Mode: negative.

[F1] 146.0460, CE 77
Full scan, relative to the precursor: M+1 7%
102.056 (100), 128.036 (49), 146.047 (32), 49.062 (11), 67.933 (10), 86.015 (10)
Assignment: [M-H]- of C5H9NO4; best candidate, uncertain: glutamic acid, NC(CCC(=O)O)C(=O)O. Likely class: Carboxylic acids and derivatives. A better scan would help confirm this. Confidence 0.56. Retention time: 11.8 min.
Peak formulas, by exact mass: m/z 146.047 precursor | m/z 128.036 C5H6NO3- (loss of H2O) | m/z 102.056 C4H8NO2- (loss of CO2)
Candidates for C5H9NO4 [M-H]-, with the chance of each: glutamic acid, NC(CCC(=O)O)C(=O)O 56% | threo-beta-Methylaspartic acid, CC(C(=O)O)C(N)C(=O)O 5% | 3-Aminopentanedioic acid, NC(CC(=O)O)CC(=O)O 5% | none of these 34%

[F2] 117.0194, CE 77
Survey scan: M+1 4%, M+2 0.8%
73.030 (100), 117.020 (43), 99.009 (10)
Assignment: [M-H]- of C4H6O4; a weak lead is Succinic acid, O=C(O)CCC(=O)O or something close to it. Confidence 0.62. Retention time: 11.9 min.
Peak formulas, by exact mass: m/z 117.020 precursor | m/z 99.009 C4H3O3- (loss of H2O) | m/z 73.030 C3H5O2- (loss of CO2)
Candidates for C4H6O4 [M-H]-, with the chance of each: Succinic acid, O=C(O)CCC(=O)O 44% | none of these 56%

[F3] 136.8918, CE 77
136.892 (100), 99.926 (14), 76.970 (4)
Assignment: Likely inorganic or metal-containing ion. A better scan would help confirm this. Confidence 0.75. Retention time: 11.8 min.

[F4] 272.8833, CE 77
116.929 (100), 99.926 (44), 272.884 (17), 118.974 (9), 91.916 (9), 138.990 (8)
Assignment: Likely inorganic or metal-containing ion. Confidence 0.65. Retention time: 11.9 min.

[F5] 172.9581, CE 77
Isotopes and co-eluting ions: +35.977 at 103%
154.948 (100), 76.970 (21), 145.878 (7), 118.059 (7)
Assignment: Likely inorganic or metal-containing ion. Confidence 0.65. Retention time: 11.8 min.

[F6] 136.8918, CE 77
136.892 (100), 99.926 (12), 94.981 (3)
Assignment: Likely inorganic or metal-containing ion. A better scan would help confirm this. Confidence 0.77. Retention time: 11.8 min.

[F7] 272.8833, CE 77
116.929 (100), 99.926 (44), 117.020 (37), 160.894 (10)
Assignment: Likely inorganic or metal-containing ion. Confidence 0.80. Retention time: 11.9 min.

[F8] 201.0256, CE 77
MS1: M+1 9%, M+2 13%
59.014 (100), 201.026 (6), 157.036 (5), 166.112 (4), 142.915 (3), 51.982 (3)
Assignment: Candidate ion formulas, none certain: C5H13O4S2- (score 0.08, explains 57%). Retention time: 11.9 min.

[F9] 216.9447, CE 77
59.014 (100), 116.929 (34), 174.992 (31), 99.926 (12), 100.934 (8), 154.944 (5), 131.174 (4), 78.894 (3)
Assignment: Likely inorganic or metal-containing ion. A better scan would help confirm this. Confidence 0.78. The spectrum may be mixed. Retention time: 11.9 min.

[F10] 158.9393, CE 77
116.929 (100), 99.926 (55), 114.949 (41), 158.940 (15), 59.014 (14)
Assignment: Likely inorganic or metal-containing ion. Confidence 0.80. Retention time: 11.8 min.

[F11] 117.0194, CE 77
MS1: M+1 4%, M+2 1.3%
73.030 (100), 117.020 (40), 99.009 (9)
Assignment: [M-H]- of C4H6O4; a weak lead is Succinic acid, O=C(O)CCC(=O)O or something close to it. Confidence 0.62. Retention time: 11.9 min.
Peak formulas, by exact mass: m/z 117.020 precursor | m/z 99.009 C4H3O3- (loss of H2O) | m/z 73.030 C3H5O2- (loss of CO2)
Candidates for C4H6O4 [M-H]-, with the chance of each: Succinic acid, O=C(O)CCC(=O)O 44% | none of these 56%

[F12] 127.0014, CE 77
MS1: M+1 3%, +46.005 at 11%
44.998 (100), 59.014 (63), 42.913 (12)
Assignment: Probably not a sample metabolite as such: salt cluster ion, C3H4O4Na-. Confidence 0.97. Retention time: 11.9 min.

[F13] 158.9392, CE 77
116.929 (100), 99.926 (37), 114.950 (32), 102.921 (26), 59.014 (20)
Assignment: Likely inorganic or metal-containing ion. Confidence 0.80. Retention time: 11.9 min.

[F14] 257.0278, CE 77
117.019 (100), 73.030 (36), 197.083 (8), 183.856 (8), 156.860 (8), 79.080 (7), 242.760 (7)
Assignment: No confident match or formula. Retention time: 11.9 min.

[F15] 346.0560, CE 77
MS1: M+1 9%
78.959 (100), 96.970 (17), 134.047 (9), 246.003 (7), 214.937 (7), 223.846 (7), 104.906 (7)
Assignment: Likely adenosine 5'-monophosphate, Nc1ncnc2c1ncn2C1OC(COP(=O)(O)O)C(O)C1O (C10H14N5O7P, [M-H]-). Likely class: Purine nucleotides. Confidence 0.83. Retention time: 11.9 min.
Peak formulas, by exact mass: m/z 96.970 H2O4P- dihydrogen phosphate | m/z 78.959 O3P- metaphosphate
Candidates for C10H14N5O7P [M-H]-, with the chance of each: adenosine 5'-monophosphate, Nc1ncnc2c1ncn2C1OC(COP(=O)(O)O)C(O)C1O 83% | none of these 17%

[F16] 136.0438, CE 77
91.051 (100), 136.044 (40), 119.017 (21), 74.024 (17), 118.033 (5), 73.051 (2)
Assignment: Ion formula probably C4H10NO2S-. Much of the strong signal is not assigned to this ion. Retention time: 11.8 min.

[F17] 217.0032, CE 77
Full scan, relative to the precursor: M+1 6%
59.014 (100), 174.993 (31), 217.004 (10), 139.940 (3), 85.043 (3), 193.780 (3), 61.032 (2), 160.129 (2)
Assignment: Losses from the precursor: C2H2O to 174.993. Retention time: 11.8 min.

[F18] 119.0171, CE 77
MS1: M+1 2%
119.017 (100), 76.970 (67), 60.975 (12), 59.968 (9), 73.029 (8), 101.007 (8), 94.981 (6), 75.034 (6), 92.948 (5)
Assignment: Ion formula probably C4H7O2S-. Likely class: Sulfonyls. Confidence 0.51. Retention time: 11.8 min.
Peak formulas, by exact mass: m/z 119.017 precursor | m/z 101.007 C4H5OS- (loss of H2O) | m/z 76.970 CHO2S- (loss of C3H6) | m/z 73.029 C3H5O2- (loss of CH2S) | m/z 60.975 CHOS- (loss of C3H6O)

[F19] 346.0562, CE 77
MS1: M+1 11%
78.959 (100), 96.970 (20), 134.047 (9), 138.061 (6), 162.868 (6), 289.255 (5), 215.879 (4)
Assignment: Likely adenosine 5'-monophosphate, Nc1ncnc2c1ncn2C1OC(COP(=O)(O)O)C(O)C1O (C10H14N5O7P, [M-H]-). Likely class: Purine nucleotides. Confidence 0.84. Retention time: 11.9 min.
Peak formulas, by exact mass: m/z 134.047 C5H4N5- deprotonated adenine | m/z 96.970 H2O4P- dihydrogen phosphate | m/z 78.959 O3P- metaphosphate
Candidates for C10H14N5O7P [M-H]-, with the chance of each: adenosine 5'-monophosphate, Nc1ncnc2c1ncn2C1OC(COP(=O)(O)O)C(O)C1O 84% | none of these 16%

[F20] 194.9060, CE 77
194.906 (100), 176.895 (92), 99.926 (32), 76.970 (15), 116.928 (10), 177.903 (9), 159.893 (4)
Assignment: Likely inorganic or metal-containing ion. Confidence 0.80. Retention time: 11.8 min.

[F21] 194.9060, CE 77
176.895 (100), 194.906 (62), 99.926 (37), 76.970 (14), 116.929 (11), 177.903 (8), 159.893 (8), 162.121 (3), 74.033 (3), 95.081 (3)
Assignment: Likely inorganic or metal-containing ion. Confidence 0.80. Retention time: 11.8 min.

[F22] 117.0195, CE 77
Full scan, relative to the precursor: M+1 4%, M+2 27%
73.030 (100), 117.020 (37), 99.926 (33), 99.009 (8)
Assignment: [M-H]- of C4H6O4; best candidate, uncertain: Succinic acid, O=C(O)CCC(=O)O. Confidence 0.60. Retention time: 11.8 min.
Peak formulas, by exact mass: m/z 117.020 precursor | m/z 99.009 C4H3O3- (loss of H2O) | m/z 73.030 C3H5O2- (loss of CO2)
Candidates for C4H6O4 [M-H]-, with the chance of each: Succinic acid, O=C(O)CCC(=O)O 60% | none of these 40%

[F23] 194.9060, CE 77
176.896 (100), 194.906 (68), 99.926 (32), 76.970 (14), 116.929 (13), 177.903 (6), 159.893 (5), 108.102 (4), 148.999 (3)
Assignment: Likely inorganic or metal-containing ion. Confidence 0.80. Retention time: 11.9 min.

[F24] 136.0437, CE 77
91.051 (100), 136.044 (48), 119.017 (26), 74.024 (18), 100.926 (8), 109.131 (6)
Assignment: Ion formula probably C4H10NO2S-. Retention time: 11.9 min.

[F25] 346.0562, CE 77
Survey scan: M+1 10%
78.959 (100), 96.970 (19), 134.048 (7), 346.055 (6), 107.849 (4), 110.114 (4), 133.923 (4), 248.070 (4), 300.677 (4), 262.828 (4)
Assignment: Likely adenosine 5'-monophosphate, Nc1ncnc2c1ncn2C1OC(COP(=O)(O)O)C(O)C1O (C10H14N5O7P, [M-H]-). Confidence 0.83. Retention time: 11.8 min.
Peak formulas, by exact mass: m/z 346.055 precursor | m/z 134.048 C5H4N5- deprotonated adenine | m/z 96.970 H2O4P- dihydrogen phosphate | m/z 78.959 O3P- metaphosphate
Candidates for C10H14N5O7P [M-H]-, with the chance of each: adenosine 5'-monophosphate, Nc1ncnc2c1ncn2C1OC(COP(=O)(O)O)C(O)C1O 83% | none of these 17%

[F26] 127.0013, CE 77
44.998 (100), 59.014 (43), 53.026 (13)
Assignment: Probably not a sample metabolite as such: salt cluster ion, C3H4O4Na-. A better scan would help confirm this. Confidence 0.95. Retention time: 11.9 min.

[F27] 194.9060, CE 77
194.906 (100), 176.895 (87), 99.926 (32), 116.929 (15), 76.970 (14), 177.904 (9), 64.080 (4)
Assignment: Likely inorganic or metal-containing ion. Confidence 0.80. Retention time: 11.9 min.

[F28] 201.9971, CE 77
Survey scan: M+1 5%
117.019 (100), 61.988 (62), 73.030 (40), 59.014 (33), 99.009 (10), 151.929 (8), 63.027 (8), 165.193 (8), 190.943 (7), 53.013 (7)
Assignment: Unknown. Retention time: 11.9 min.

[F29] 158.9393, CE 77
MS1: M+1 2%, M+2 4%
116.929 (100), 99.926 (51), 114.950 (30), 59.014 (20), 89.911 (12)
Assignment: Likely inorganic or metal-containing ion. Confidence 0.80. Retention time: 11.8 min.

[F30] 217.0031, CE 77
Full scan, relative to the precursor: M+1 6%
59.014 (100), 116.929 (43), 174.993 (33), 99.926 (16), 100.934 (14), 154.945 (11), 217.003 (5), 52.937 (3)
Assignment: Losses from the precursor: C2H2O to 174.993. Retention time: 11.9 min.

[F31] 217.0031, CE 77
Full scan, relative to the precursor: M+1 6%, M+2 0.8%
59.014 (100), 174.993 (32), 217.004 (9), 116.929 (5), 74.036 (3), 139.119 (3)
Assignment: Losses from the precursor: C2H2O to 174.993. Retention time: 11.8 min.

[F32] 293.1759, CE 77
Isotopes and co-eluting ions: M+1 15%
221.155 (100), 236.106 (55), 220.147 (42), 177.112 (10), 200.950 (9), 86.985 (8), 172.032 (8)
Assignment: Candidate ion formulas, none certain: C17H25O4- (score 0.89, explains 67%). Retention time: 11.9 min.

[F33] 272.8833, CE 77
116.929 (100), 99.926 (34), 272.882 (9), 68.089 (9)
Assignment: Likely inorganic or metal-containing ion. A better scan would help confirm this. Confidence 0.78. Retention time: 11.8 min.

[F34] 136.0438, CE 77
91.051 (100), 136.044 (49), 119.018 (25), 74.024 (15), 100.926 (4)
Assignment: Ion formula probably C4H10NO2S-. Retention time: 11.8 min.

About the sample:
Species: Escherichia coli
MS platform: Thermo Orbitrap Exploris 240
Preparation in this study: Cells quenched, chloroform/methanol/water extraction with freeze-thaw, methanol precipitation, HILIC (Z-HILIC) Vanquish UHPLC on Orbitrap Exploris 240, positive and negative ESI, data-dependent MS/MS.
Run details: material: bacterial cell pellet; time: 0 h; dose: 4x MIC; strain: clinical isolate
Study: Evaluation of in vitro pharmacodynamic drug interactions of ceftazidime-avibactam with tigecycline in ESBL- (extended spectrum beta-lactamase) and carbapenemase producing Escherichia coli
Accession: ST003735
